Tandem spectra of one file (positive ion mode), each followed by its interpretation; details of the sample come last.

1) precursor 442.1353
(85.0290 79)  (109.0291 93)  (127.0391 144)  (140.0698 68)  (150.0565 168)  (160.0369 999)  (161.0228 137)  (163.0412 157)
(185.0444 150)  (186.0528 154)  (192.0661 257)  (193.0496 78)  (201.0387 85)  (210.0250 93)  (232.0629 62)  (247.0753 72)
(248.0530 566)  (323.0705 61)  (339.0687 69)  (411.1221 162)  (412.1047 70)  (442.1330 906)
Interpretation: By mass alone: 109.0291 C6H5O2+, 85.0290 C4H5O2+. Retention 0.6 min.

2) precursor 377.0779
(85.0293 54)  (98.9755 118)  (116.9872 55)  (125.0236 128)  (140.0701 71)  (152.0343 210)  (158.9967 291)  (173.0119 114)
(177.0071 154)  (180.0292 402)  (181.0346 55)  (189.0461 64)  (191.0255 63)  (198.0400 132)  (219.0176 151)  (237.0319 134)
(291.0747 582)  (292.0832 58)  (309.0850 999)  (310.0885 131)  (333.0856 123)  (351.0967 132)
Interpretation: By mass alone: 125.0236 C6H5O3+, 85.0293 C4H5O2+. Retention 0.7 min.

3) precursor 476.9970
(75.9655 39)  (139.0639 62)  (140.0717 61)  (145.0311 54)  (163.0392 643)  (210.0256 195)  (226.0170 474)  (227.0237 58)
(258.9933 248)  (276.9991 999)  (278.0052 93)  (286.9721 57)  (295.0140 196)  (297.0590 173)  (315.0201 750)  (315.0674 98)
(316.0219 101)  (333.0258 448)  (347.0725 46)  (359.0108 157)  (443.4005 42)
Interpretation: Tentatively Sitaxsentan, Cc1cc2c(cc1CC(=O)c1sccc1S(=O)(=O)Nc1onc(C)c1Cl)OCO2 (C18H15ClN2O6S2, [M+Na]+). Retention 1.6 min.
Chance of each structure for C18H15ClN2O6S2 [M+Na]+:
- Sitaxsentan, Cc1cc2c(cc1CC(=O)c1sccc1S(=O)(=O)Nc1onc(C)c1Cl)OCO2 0.55
- not listed 0.45
Peak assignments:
- 140.0717: C7H10NO2+
- 145.0311: C6H9O2S+
- 163.0392: C9H7O3+
- 226.0170: C9H8NO4S+
- 297.0590: C17H13O3S+
- 315.0674: C17H15O4S+

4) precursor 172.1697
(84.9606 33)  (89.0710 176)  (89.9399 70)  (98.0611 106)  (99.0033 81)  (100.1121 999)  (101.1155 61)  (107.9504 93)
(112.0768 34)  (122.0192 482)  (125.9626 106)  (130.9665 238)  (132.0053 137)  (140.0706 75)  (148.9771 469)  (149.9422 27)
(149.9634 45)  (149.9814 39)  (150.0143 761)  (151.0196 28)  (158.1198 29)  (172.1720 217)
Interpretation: Ion C10H22NO+, likely [M+H]+ of C10H21NO; structure open. Some main peaks are unassigned, so the spectrum may be mixed. Retention 1.6 min.

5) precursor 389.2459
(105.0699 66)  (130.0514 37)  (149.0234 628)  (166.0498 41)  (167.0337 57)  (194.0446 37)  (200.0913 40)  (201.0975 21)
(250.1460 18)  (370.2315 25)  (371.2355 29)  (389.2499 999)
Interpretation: Tentative formulas, best first: C19H37N2O4S+, score 0.56. The first would be C19H36N2O4S as [M+H]+. If C19H37N2O4S+: fragments: 371.2355 C19H35N2O3S+, 200.0913 C9H14NO4+, 167.0337 C8H7O4+, 166.0498 C8H8NO3+, 149.0234 C8H5O3+, 105.0699 C8H9+. Retention 3.2 min.

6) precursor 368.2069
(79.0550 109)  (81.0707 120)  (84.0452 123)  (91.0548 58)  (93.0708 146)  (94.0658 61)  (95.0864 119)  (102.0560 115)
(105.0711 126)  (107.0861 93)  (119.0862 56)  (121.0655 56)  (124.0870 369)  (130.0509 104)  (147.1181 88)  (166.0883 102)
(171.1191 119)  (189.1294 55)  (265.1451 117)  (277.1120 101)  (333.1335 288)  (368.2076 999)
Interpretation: By mass alone: 121.0655 C8H9O+, 119.0862 C9H11+, 107.0861 C8H11+, 95.0864 C7H11+, 94.0658 C6H8N+, 93.0708 C7H9+, 91.0548 C7H7+, 84.0452 C4H6NO+, 81.0707 C6H9+, 79.0550 C6H7+. Often a marker: 91.0548 (benzyl or tropylium), 84.0452 (glutamate or glutamine fragment); isomers are possible. Retention 3.4 min.

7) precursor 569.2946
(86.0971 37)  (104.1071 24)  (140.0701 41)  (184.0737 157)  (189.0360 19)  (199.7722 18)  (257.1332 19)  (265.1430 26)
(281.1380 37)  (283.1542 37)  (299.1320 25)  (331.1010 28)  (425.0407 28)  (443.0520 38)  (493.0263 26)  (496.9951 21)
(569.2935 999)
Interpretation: By mass alone: 104.1071 C5H14NO+, 86.0971 C5H12N+. Often a marker: 104.1071 (choline); isomers are possible. Retention 3.6 min.

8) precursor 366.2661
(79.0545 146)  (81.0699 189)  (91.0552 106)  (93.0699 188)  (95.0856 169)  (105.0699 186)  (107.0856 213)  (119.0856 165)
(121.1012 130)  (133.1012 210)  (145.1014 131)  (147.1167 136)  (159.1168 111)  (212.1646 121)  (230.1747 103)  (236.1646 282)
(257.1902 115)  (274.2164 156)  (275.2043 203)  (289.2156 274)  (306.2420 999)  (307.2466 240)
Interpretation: Mass differences fit C3H9NO2 to 275.2043. By mass alone: 159.1168 C12H15+, 147.1167 C11H15+, 145.1014 C11H13+, 133.1012 C10H13+, 119.0856 C9H11+, 107.0856 C8H11+, 105.0699 C8H9+, 95.0856 C7H11+, 93.0699 C7H9+, 91.0552 C7H7+, 81.0699 C6H9+, 79.0545 C6H7+. Tentative formulas, best first: C21H36NO4+, score 0.15. Retention 4.0 min.

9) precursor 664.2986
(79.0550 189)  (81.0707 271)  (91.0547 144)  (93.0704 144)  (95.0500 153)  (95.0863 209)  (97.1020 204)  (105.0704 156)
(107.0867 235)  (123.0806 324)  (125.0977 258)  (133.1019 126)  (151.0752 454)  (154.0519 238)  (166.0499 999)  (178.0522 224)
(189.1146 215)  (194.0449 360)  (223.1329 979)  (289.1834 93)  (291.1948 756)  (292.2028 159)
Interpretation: By mass alone: 133.1019 C10H13+, 105.0704 C8H9+, 97.1020 C7H13+, 95.0863 C7H11+, 95.0500 C6H7O+, 93.0704 C7H9+, 91.0547 C7H7+, 81.0707 C6H9+, 79.0550 C6H7+. Retention 4.0 min.

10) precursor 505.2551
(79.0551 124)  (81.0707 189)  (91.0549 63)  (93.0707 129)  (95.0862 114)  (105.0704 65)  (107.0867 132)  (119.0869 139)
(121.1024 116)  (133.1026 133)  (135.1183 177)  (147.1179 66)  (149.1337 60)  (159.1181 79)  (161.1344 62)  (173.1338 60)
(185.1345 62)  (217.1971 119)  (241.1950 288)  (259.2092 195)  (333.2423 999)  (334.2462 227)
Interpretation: Probably LPG 18:4, C24H41O9P, as [M+H]+. A better scan would help confirm this. Retention 4.1 min.
Peak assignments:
- 79.0551: C6H7+
- 81.0707: C6H9+
- 91.0549: C7H7+
- 93.0707: C7H9+
- 95.0862: C7H11+
- 105.0704: C8H9+
- 241.1950: C18H25+
- 333.2423: C21H33O3+

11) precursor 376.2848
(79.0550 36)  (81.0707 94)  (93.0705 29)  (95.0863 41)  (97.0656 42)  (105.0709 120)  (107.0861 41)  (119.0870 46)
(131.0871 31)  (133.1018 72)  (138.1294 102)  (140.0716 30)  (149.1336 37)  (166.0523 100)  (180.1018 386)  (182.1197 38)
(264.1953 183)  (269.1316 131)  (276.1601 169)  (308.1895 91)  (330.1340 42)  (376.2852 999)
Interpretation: Tentative composition C23H38NO3+. Retention 4.2 min.
Peak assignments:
- 79.0550: C6H7+
- 81.0707: C6H9+
- 93.0705: C7H9+
- 95.0863: C7H11+
- 97.0656: C6H9O+
- 105.0709: C8H9+
- 107.0861: C8H11+
- 133.1018: C10H13+
- 140.0716: C7H10NO2+
- 180.1018: C10H14NO2+
- 264.1953: C16H26NO2+
- 276.1601: C16H22NO3+
- 376.2852: C23H38NO3+ (precursor)

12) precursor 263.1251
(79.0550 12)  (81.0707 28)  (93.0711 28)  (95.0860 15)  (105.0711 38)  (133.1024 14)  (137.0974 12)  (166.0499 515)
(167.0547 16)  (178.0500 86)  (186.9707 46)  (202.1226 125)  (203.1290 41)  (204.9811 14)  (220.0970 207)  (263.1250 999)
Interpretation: Composition C13H20NaO4+; not identified further. This ion alone may not settle the call. Retention 4.3 min.

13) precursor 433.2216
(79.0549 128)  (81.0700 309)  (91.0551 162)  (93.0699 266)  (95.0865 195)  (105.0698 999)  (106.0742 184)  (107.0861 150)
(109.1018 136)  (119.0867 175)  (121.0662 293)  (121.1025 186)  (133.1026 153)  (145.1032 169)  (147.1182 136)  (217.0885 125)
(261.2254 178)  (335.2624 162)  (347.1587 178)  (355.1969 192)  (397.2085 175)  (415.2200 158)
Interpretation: By mass alone: 109.1018 C8H13+, 107.0861 C8H11+, 105.0698 C8H9+, 95.0865 C7H11+, 93.0699 C7H9+, 91.0551 C7H7+, 81.0700 C6H9+, 79.0549 C6H7+. Often a marker: 91.0551 (benzyl or tropylium); isomers are possible. Retention 4.4 min.

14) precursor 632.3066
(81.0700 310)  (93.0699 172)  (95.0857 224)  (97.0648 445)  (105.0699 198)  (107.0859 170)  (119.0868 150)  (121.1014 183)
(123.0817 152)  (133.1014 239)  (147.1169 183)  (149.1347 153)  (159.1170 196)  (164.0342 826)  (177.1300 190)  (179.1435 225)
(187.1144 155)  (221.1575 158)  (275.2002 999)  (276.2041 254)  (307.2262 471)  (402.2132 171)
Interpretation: By mass alone: 159.1170 C12H15+, 147.1169 C11H15+, 133.1014 C10H13+, 107.0859 C8H11+, 105.0699 C8H9+, 95.0857 C7H11+, 93.0699 C7H9+, 81.0700 C6H9+. Retention 4.5 min.

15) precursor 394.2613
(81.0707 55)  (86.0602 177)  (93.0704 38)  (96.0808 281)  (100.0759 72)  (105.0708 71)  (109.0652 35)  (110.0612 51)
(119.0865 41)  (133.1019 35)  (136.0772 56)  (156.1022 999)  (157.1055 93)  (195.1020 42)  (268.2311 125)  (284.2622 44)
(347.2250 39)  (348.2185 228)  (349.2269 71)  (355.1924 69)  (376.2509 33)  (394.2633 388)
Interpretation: Ion C22H36NO5+, likely [M+H]+ of C22H35NO5; structure open. Retention 4.8 min.
Peak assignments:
- 81.0707: C6H9+
- 86.0602: C4H8NO+
- 96.0808: C6H10N+
- 100.0759: C5H10NO+
- 105.0708: C8H9+
- 119.0865: C9H11+
- 156.1022: C8H14NO2+
- 195.1020: C11H15O3+
- 348.2185: C20H30NO4+
- 394.2633: C22H36NO5+ (precursor)

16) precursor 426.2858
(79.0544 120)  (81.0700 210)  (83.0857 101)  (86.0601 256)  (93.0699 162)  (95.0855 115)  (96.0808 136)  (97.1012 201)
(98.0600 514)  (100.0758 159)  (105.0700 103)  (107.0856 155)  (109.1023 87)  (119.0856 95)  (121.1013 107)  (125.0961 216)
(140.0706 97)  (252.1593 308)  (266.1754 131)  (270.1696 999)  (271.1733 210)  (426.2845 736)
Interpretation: Tentative formulas, best first: C23H40NO6+, score 0.58. If C23H40NO6+: peaks explained: 270.1696 C14H24NO4+, 266.1754 C15H24NO3+, 252.1593 C14H22NO3+, 140.0706 C7H10NO2+, 125.0961 C8H13O+, 119.0856 C9H11+, 107.0856 C8H11+, 105.0700 C8H9+, 100.0758 C5H10NO+, 98.0600 C5H8NO+, 97.1012 C7H13+, 96.0808 C6H10N+, 95.0855 C7H11+, 93.0699 C7H9+, 86.0601 C4H8NO+, 83.0857 C6H11+, 81.0700 C6H9+, 79.0544 C6H7+. Retention 5.0 min.

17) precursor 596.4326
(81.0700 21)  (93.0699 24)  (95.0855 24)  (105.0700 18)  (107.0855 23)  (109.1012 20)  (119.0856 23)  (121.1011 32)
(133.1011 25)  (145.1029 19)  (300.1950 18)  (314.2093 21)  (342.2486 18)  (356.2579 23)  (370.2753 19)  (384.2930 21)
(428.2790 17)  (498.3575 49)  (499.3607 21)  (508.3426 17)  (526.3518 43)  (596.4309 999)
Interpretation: By mass alone: 133.1011 C10H13+, 119.0856 C9H11+, 109.1012 C8H13+, 107.0855 C8H11+, 105.0700 C8H9+, 95.0855 C7H11+, 93.0699 C7H9+, 81.0700 C6H9+. Retention 5.3 min.

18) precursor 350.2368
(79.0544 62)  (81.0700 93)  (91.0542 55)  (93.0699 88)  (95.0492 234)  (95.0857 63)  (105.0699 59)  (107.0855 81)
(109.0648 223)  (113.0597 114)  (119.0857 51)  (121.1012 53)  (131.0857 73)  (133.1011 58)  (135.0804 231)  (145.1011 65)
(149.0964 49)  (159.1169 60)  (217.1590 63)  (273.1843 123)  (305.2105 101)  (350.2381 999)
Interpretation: By mass alone: 159.1169 C12H15+, 149.0964 C10H13O+, 145.1011 C11H13+, 133.1011 C10H13+, 131.0857 C10H11+, 119.0857 C9H11+, 107.0855 C8H11+, 105.0699 C8H9+, 95.0857 C7H11+, 93.0699 C7H9+, 91.0542 C7H7+, 81.0700 C6H9+, 79.0544 C6H7+. Often a marker: 91.0542 (benzyl or tropylium); isomers are possible. Retention 5.3 min.

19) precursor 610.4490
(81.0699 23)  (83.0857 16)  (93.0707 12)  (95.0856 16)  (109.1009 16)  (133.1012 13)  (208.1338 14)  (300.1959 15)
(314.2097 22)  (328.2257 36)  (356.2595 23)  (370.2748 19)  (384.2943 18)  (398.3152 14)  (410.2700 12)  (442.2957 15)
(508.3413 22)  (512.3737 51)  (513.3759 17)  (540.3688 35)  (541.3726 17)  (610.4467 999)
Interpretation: By mass alone: 133.1012 C10H13+, 109.1009 C8H13+, 95.0856 C7H11+, 93.0707 C7H9+, 83.0857 C6H11+, 81.0699 C6H9+. Tentative formulas, best first: C38H60NO5+, score 0.10. Retention 5.5 min.

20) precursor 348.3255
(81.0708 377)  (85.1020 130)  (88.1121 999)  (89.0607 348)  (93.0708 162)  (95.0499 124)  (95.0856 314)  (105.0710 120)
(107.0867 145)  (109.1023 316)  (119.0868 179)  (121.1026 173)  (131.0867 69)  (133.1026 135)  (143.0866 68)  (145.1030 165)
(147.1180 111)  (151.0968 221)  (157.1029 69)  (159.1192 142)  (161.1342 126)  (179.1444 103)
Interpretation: Composition C23H42NO+; not identified further. Retention 5.7 min.

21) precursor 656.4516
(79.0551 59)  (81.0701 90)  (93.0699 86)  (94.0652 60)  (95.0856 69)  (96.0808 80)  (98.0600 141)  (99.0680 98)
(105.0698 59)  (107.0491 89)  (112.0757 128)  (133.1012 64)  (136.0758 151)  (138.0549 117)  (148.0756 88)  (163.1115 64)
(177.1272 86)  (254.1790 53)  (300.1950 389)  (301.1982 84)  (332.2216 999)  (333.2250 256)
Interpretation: By mass alone: 133.1012 C10H13+, 105.0698 C8H9+, 96.0808 C6H10N+, 95.0856 C7H11+, 94.0652 C6H8N+, 93.0699 C7H9+, 81.0701 C6H9+, 79.0551 C6H7+. Retention 5.9 min.

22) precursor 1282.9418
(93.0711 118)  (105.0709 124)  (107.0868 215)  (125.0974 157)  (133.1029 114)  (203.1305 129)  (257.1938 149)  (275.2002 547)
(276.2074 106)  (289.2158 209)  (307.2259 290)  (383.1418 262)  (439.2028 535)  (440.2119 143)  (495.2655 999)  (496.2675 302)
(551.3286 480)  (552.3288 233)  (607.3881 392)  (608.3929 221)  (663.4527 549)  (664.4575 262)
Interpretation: By mass alone: 105.0709 C8H9+. Retention 5.9 min.

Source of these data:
Organism: Zea mays with Bacillus subtilis
Instrument: Q-Exactive
Preparation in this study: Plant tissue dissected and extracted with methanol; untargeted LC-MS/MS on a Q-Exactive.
Material: corn plant tissue
Extract: methanol
Treatment: Bacillus subtilis inoculation
Title: Corn-Bacillus Interaction V
